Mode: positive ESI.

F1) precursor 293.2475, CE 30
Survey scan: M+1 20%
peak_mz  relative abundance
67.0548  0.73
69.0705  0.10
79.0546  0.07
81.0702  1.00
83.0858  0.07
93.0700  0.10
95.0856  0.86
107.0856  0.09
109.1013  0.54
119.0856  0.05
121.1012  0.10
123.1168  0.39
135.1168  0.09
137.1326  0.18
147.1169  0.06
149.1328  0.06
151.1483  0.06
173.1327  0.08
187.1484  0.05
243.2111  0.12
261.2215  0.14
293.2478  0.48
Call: A weak lead: FA 18:3 methyl ester, C19H32O2, [M+H]+. Elutes at 14.2 min.
Peaks: 293.2478 C19H33O2+ precursor | 261.2215 C18H29O+ (CH4O lost) | 243.2111 C18H27+ (CH6O2 lost) | 151.1483 C11H19+ | 149.1328 C11H17+ | 147.1169 C11H15+ | 137.1326 C10H17+ | 135.1168 C10H15+ | 123.1168 C9H15+ | 121.1012 C9H13+ | 119.0856 C9H11+ | 109.1013 C8H13+ | 107.0856 C8H11+ | 95.0856 C7H11+ | 93.0700 C7H9+ | 83.0858 C6H11+ | 81.0702 C6H9+ | 79.0546 C6H7+ | 69.0705 C5H9+ | 67.0548 C5H7+

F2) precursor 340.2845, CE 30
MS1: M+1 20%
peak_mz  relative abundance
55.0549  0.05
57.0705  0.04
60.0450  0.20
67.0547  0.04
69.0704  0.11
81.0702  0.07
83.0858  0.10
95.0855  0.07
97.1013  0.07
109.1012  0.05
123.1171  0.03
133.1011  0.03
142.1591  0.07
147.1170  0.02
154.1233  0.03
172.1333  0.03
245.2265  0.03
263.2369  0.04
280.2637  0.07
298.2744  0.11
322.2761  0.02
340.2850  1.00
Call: Ion C20H38NO3+, likely [M+H]+ of C20H37NO3; structure open. Elutes at 14.2 min.
Peaks: 340.2850 C20H38NO3+ precursor | 298.2744 C18H36NO2+ (C2H2O lost) | 280.2637 C18H34NO+ (C2H4O2 lost) | 263.2369 C18H31O+ (C2H7NO2 lost) | 245.2265 C18H29+ (C2H9NO3 lost) | 172.1333 C9H18NO2+ | 154.1233 C9H16NO+ | 147.1170 C11H15+ | 142.1591 C9H20N+ | 123.1171 C9H15+ | 109.1012 C8H13+ | 97.1013 C7H13+ | 95.0855 C7H11+ | 83.0858 C6H11+ | 81.0702 C6H9+ | 69.0704 C5H9+ | 67.0547 C5H7+ | 60.0450 C2H6NO+ | 57.0705 C4H9+ | 55.0549 C4H7+

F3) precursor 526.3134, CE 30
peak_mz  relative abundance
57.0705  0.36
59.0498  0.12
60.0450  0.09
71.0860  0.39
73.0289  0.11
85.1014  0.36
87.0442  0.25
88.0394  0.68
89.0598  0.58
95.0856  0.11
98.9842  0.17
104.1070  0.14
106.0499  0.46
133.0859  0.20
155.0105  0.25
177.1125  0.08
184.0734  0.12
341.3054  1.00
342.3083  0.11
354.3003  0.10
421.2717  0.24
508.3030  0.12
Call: Likely the lipid LPS 18:0 (C24H48NO9P, [M+H]+). This scan alone may not settle the call. The spectrum may be mixed. Elutes at 14.3 min.
Peaks: 508.3030 C24H47NO8P+ (H2O lost) | 421.2717 C21H42O6P+ | 354.3003 C21H40NO3+ | 341.3054 C21H41O3+ | 184.0734 C5H15NO4P+ | 177.1125 C8H17O4+ | 155.0105 C3H8O5P+ | 106.0499 C3H8NO3+ | 104.1070 C5H14NO+ | 98.9842 H4O4P+ | 95.0856 C7H11+ | 89.0598 C4H9O2+ | 88.0394 C3H6NO2+ | 87.0442 C4H7O2+ | 85.1014 C6H13+ | 73.0289 C3H5O2+ | 71.0860 C5H11+ | 60.0450 C2H6NO+ | 59.0498 C3H7O+ | 57.0705 C4H9+

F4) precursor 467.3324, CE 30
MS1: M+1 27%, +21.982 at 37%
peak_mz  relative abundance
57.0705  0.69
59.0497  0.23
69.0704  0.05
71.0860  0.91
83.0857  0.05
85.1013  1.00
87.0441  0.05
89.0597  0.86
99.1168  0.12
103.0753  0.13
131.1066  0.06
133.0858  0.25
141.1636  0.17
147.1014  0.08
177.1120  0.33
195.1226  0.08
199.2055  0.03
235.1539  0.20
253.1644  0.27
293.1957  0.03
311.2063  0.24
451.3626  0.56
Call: Composition C23H49NO6P+; not identified further. Likely class: Glycerophospholipids. What was isolated is the M+1 isotope of that ion. Elutes at 14.3 min.

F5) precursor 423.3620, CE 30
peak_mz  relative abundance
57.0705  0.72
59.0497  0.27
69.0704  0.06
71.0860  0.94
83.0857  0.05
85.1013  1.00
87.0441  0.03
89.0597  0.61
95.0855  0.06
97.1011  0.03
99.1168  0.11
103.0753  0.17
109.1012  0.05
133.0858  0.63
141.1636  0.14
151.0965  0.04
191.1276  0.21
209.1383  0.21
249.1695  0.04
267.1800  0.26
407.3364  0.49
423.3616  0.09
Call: By mass alone: 141.1636 C10H21+, 109.1012 C8H13+, 103.0753 C5H11O2+, 99.1168 C7H15+, 95.0855 C7H11+, 89.0597 C4H9O2+, 85.1013 C6H13+, 71.0860 C5H11+, 69.0704 C5H9+, 59.0497 C3H7O+, 57.0705 C4H9+. Often a marker: 89.0597 (polyethylene glycol unit); isomers are possible. Elutes at 14.3 min.

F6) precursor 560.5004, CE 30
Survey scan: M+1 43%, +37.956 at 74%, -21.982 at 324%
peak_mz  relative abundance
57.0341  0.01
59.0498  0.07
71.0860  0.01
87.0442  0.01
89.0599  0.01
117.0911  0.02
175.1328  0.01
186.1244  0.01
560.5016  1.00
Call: A weak lead: Cer 34:1;O2, C34H67NO3, [M+Na]+. Another ion of the same compound would help confirm this. Elutes at 14.3 min.
Peaks: 560.5016 C34H67NNaO3+ precursor | 175.1328 C9H19O3+ | 117.0911 C6H13O2+ | 87.0442 C4H7O2+ | 71.0860 C5H11+ | 59.0498 C3H7O+ | 57.0341 C3H5O+

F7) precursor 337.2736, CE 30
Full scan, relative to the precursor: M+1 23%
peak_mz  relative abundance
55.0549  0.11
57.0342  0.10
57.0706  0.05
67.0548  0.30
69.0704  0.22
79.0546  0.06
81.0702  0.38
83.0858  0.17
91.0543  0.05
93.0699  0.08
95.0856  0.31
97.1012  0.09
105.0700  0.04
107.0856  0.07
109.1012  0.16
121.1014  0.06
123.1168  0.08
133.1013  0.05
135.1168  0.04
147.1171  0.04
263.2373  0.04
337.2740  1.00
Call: Likely the lipid MG 18:2 (C21H38O4, [M+H-H2O]+). Elutes at 14.3 min.
Peaks: 337.2740 C21H37O3+ precursor | 263.2373 C18H31O+ (C3H6O2 lost) | 147.1171 C11H15+ | 135.1168 C10H15+ | 123.1168 C9H15+ | 121.1014 C9H13+ | 109.1012 C8H13+ | 107.0856 C8H11+ | 105.0700 C8H9+ | 97.1012 C7H13+ | 95.0856 C7H11+ | 93.0699 C7H9+ | 91.0543 C7H7+ | 83.0858 C6H11+ | 81.0702 C6H9+ | 79.0546 C6H7+ | 69.0704 C5H9+ | 67.0548 C5H7+ | 57.0706 C4H9+ | 57.0342 C3H5O+ | 55.0549 C4H7+

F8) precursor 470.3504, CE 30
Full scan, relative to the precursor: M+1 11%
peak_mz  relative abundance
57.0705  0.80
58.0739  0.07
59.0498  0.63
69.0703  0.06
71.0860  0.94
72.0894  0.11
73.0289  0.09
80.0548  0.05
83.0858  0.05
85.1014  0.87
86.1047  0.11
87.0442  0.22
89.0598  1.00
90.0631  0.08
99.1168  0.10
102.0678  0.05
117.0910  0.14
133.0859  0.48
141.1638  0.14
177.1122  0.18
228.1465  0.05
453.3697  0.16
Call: Reads as multiply charged ion. Another ion of the same compound would help confirm this. Elutes at 14.3 min.

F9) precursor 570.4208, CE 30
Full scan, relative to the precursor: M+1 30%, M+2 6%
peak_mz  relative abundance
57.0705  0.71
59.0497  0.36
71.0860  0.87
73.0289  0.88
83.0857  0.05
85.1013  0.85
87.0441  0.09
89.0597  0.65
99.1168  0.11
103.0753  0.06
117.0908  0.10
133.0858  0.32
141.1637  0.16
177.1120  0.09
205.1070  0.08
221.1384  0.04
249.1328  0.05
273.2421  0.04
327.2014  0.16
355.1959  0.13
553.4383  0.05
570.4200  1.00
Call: Ion C28H60NO10+, likely [M+NH4]+ of C28H56O10; structure open. Likely class: Carboxylic acids and derivatives. Elutes at 14.4 min.
Peaks: 570.4200 C28H60NO10+ precursor | 355.1959 C15H31O9+ | 327.2014 C14H31O8+ | 273.2421 C16H33O3+ | 249.1328 C11H21O6+ | 221.1384 C10H21O5+ | 205.1070 C9H17O5+ | 177.1120 C8H17O4+ | 141.1637 C10H21+ | 117.0908 C6H13O2+ | 103.0753 C5H11O2+ | 99.1168 C7H15+ | 89.0597 C4H9O2+ | 87.0441 C4H7O2+ | 85.1013 C6H13+ | 83.0857 C6H11+ | 73.0289 C3H5O2+ | 71.0860 C5H11+ | 59.0497 C3H7O+ | 57.0705 C4H9+

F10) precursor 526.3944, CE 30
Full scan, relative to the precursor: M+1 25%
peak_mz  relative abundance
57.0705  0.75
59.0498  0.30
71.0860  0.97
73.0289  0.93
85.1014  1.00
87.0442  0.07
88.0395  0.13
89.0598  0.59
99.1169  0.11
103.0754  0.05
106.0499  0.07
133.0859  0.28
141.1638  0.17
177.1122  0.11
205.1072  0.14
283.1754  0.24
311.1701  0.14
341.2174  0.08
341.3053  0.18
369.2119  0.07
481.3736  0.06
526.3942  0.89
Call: Tentative composition C26H56NO9+. This spectrum alone may not be enough to confirm it. Elutes at 14.4 min.
Peaks: 526.3942 C26H56NO9+ precursor | 481.3736 C25H53O8+ (CH3NO lost) | 369.2119 C16H33O9+ | 341.2174 C15H33O8+ | 311.1701 C13H27O8+ | 283.1754 C12H27O7+ | 205.1072 C9H17O5+ | 177.1122 C8H17O4+ | 141.1638 C10H21+ | 103.0754 C5H11O2+ | 99.1169 C7H15+ | 89.0598 C4H9O2+ | 87.0442 C4H7O2+ | 85.1014 C6H13+ | 73.0289 C3H5O2+ | 71.0860 C5H11+ | 59.0498 C3H7O+ | 57.0705 C4H9+
Ranked candidates for C26H52O9 [M+NH4]+: CCCCCCCCCCCC(=O)OCCOCCOCCOCCOCCOCCOCCO (0.37) | other (0.63)

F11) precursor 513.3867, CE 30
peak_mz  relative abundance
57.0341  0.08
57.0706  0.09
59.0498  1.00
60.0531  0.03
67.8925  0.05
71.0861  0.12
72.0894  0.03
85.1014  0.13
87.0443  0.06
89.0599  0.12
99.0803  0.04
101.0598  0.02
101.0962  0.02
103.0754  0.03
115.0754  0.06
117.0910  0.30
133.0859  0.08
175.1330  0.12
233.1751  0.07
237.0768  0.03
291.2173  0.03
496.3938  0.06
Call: By mass alone: 117.0910 C6H13O2+, 115.0754 C6H11O2+, 89.0599 C4H9O2+, 87.0443 C4H7O2+, 85.1014 C6H13+, 71.0861 C5H11+. The spectrum may be mixed. Elutes at 14.5 min.

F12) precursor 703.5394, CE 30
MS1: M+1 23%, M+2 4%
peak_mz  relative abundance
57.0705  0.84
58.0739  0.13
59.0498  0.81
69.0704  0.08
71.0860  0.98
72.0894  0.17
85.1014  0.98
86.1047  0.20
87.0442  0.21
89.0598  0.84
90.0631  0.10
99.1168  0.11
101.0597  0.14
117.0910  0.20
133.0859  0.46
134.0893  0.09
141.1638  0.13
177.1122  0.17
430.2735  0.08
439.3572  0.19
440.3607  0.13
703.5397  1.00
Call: Ion C35H76NO12+, likely [M+NH4]+ of C35H72O12; structure open. What was isolated is the M+1 isotope of that ion. Elutes at 14.5 min.

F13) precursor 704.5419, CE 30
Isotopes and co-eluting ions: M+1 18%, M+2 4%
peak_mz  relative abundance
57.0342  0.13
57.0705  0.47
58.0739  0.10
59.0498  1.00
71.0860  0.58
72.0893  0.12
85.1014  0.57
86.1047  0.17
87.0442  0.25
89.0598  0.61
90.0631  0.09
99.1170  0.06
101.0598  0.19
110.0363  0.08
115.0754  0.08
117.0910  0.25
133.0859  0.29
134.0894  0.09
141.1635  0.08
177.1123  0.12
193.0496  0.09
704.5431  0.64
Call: By mass alone: 141.1635 C10H21+, 117.0910 C6H13O2+, 115.0754 C6H11O2+, 101.0598 C5H9O2+, 99.1170 C7H15+, 89.0598 C4H9O2+, 87.0442 C4H7O2+, 85.1014 C6H13+, 71.0860 C5H11+, 59.0498 C3H7O+. Often a marker: 89.0598 (polyethylene glycol unit); isomers are possible. Formula candidates: C37H74N3O9+, score 0.30. Elutes at 14.5 min.

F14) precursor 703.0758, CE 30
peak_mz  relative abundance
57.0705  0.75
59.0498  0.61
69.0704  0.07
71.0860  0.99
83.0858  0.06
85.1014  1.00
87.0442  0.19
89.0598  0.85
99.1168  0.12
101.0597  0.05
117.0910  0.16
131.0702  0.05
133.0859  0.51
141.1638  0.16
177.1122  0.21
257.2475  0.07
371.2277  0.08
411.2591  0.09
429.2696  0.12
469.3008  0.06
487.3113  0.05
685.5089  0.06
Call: By mass alone: 141.1638 C10H21+, 117.0910 C6H13O2+, 101.0597 C5H9O2+, 99.1168 C7H15+, 89.0598 C4H9O2+, 87.0442 C4H7O2+, 85.1014 C6H13+, 83.0858 C6H11+, 71.0860 C5H11+, 69.0704 C5H9+, 59.0498 C3H7O+. Often a marker: 89.0598 (polyethylene glycol unit); isomers are possible. Formula candidates: C28H24NaO20+, score 0.39; C30H23O20+, score 0.21; C23H28O23P+, score 0.17. The spectrum may be mixed. Elutes at 14.5 min.

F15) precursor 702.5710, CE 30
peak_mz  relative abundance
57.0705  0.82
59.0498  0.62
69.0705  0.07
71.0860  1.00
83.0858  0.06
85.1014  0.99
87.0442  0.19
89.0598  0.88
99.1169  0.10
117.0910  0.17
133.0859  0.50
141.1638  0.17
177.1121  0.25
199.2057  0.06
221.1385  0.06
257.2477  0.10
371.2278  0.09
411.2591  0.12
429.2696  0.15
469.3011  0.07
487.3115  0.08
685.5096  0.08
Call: By mass alone: 141.1638 C10H21+, 117.0910 C6H13O2+, 99.1169 C7H15+, 89.0598 C4H9O2+, 87.0442 C4H7O2+, 85.1014 C6H13+, 83.0858 C6H11+, 71.0860 C5H11+, 69.0705 C5H9+. Often a marker: 89.0598 (polyethylene glycol unit); isomers are possible. The spectrum may be mixed. Elutes at 14.5 min.

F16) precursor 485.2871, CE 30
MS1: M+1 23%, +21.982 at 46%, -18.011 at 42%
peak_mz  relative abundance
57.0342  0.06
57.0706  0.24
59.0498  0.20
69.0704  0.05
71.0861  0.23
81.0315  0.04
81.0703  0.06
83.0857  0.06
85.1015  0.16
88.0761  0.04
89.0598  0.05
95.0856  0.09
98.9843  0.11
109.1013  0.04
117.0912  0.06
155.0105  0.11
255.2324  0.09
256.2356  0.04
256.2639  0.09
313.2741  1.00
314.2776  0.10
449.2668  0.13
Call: Likely the lipid LPG 16:0 (C22H45O9P, [M+H]+). Elutes at 14.6 min.
Peaks: 449.2668 C22H42O7P+ (2 H2O lost) | 313.2741 C19H37O3+ | 255.2324 C16H31O2+ | 155.0105 C3H8O5P+ | 117.0912 C6H13O2+ | 109.1013 C8H13+ | 98.9843 H4O4P+ | 95.0856 C7H11+ | 89.0598 C4H9O2+ | 85.1015 C6H13+ | 83.0857 C6H11+ | 81.0703 C6H9+ | 71.0861 C5H11+ | 69.0704 C5H9+ | 59.0498 C3H7O+ | 57.0706 C4H9+ | 57.0342 C3H5O+

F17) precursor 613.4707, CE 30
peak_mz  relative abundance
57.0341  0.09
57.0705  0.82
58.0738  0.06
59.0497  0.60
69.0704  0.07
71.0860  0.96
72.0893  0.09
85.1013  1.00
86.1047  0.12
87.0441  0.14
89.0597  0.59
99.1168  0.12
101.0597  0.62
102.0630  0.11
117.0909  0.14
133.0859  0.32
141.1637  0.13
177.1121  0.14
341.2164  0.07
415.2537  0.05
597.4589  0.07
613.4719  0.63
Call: Ion C31H66NO10+, likely [M+NH4]+ of C31H62O10; structure open. What was isolated is the M+1 isotope of that ion. Elutes at 14.6 min.

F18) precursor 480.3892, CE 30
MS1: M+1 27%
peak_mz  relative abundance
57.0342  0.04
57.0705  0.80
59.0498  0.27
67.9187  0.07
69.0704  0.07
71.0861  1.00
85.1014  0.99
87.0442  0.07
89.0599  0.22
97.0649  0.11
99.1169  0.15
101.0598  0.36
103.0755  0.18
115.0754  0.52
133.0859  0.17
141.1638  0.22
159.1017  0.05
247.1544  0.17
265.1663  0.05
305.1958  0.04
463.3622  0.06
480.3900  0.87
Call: Ion C25H54NO7+, likely [M+NH4]+ of C25H50O7; structure open. Elutes at 14.7 min.
Peaks: 480.3900 C25H54NO7+ precursor | 463.3622 C25H51O7+ (NH3 lost) | 247.1544 C12H23O5+ | 159.1017 C8H15O3+ | 141.1638 C10H21+ | 115.0754 C6H11O2+ | 103.0755 C5H11O2+ | 101.0598 C5H9O2+ | 99.1169 C7H15+ | 97.0649 C6H9O+ | 87.0442 C4H7O2+ | 85.1014 C6H13+ | 71.0861 C5H11+ | 69.0704 C5H9+ | 59.0498 C3H7O+ | 57.0705 C4H9+ | 57.0342 C3H5O+

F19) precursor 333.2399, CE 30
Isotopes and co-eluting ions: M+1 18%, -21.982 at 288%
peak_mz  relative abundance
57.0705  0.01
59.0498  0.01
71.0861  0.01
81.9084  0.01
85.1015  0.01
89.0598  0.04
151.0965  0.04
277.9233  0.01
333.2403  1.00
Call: Composition C19H34NaO3+; not identified further. Another ion of the same compound would help confirm this. Elutes at 14.7 min.
Peaks: 333.2403 C19H34NaO3+ precursor | 85.1015 C6H13+ | 71.0861 C5H11+ | 59.0498 C3H7O+ | 57.0705 C4H9+

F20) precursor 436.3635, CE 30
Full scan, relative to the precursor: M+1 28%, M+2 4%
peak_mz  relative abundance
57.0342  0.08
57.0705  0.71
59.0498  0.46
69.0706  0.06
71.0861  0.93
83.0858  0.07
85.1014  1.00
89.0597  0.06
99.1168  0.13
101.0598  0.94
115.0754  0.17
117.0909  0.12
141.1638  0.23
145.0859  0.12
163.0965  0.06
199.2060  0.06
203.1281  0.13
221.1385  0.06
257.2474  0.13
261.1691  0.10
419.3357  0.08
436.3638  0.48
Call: Ion C23H50NO6+, likely [M+NH4]+ of C23H46O6; structure open. Elutes at 14.8 min.
Peaks: 436.3638 C23H50NO6+ precursor | 419.3357 C23H47O6+ (NH3 lost) | 257.2474 C16H33O2+ | 203.1281 C10H19O4+ | 199.2060 C13H27O+ | 163.0965 C7H15O4+ | 145.0859 C7H13O3+ | 141.1638 C10H21+ | 117.0909 C6H13O2+ | 115.0754 C6H11O2+ | 101.0598 C5H9O2+ | 99.1168 C7H15+ | 85.1014 C6H13+ | 83.0858 C6H11+ | 71.0861 C5H11+ | 69.0706 C5H9+ | 59.0498 C3H7O+ | 57.0705 C4H9+ | 57.0342 C3H5O+

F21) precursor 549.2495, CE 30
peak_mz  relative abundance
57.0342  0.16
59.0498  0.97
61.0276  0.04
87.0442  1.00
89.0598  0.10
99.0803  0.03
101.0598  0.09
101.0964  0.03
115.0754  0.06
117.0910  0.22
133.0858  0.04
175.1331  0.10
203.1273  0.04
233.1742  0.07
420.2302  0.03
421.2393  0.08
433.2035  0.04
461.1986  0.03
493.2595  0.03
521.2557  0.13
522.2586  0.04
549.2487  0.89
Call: By mass alone: 117.0910 C6H13O2+, 115.0754 C6H11O2+, 101.0598 C5H9O2+, 89.0598 C4H9O2+, 87.0442 C4H7O2+. The spectrum may be mixed. Elutes at 14.8 min.

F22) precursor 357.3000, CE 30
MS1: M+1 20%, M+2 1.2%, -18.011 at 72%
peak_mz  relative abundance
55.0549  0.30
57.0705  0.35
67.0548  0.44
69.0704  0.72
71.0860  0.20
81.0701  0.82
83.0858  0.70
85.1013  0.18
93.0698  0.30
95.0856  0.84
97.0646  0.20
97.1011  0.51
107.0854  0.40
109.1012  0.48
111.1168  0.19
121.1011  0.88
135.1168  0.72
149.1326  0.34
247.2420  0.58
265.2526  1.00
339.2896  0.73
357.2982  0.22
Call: A weak lead: MG 18:1, C21H40O4, [M+H]+. Elutes at 14.8 min.
Peaks: 357.2982 C21H41O4+ precursor | 339.2896 C21H39O3+ (H2O lost) | 265.2526 C18H33O+ (C3H8O3 lost) | 247.2420 C18H31+ | 149.1326 C11H17+ | 135.1168 C10H15+ | 121.1011 C9H13+ | 111.1168 C8H15+ | 109.1012 C8H13+ | 107.0854 C8H11+ | 97.1011 C7H13+ | 97.0646 C6H9O+ | 95.0856 C7H11+ | 93.0698 C7H9+ | 85.1013 C6H13+ | 83.0858 C6H11+ | 81.0701 C6H9+ | 71.0860 C5H11+ | 69.0704 C5H9+ | 67.0548 C5H7+ | 57.0705 C4H9+ | 55.0549 C4H7+

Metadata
Acquired on: Thermo Scientific Q Exactive Plus
